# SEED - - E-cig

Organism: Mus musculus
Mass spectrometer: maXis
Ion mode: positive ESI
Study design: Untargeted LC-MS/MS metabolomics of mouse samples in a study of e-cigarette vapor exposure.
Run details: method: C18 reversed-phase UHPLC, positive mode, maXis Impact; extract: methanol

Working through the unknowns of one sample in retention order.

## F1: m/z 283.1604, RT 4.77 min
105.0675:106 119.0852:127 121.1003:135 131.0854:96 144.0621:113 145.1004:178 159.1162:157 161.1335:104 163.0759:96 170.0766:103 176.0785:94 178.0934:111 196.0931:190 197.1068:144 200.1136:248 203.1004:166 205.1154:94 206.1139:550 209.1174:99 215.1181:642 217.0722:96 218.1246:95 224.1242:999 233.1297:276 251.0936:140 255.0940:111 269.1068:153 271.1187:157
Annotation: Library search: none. No confident formula.

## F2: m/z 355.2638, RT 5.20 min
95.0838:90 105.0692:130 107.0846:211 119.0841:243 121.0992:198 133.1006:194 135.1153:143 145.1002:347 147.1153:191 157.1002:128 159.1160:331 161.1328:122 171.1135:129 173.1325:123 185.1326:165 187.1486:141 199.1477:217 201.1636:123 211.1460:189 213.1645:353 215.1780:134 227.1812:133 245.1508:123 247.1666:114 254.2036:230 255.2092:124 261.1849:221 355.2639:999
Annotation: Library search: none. No confident formula. Small ions: 159.1160 C12H15+, 157.1002 C12H13+, 147.1153 C11H15+, 145.1002 C11H13+, 135.1153 C10H15+, 133.1006 C10H13+, 119.0841 C9H11+, 107.0846 C8H11+, 105.0692 C8H9+.

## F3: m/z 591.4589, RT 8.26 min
293.2092:120[C18H29O3+] 321.2395:133 591.4594:999[precursor]
Annotation: Best ion formula, uncertain: C34H64NaO6+.
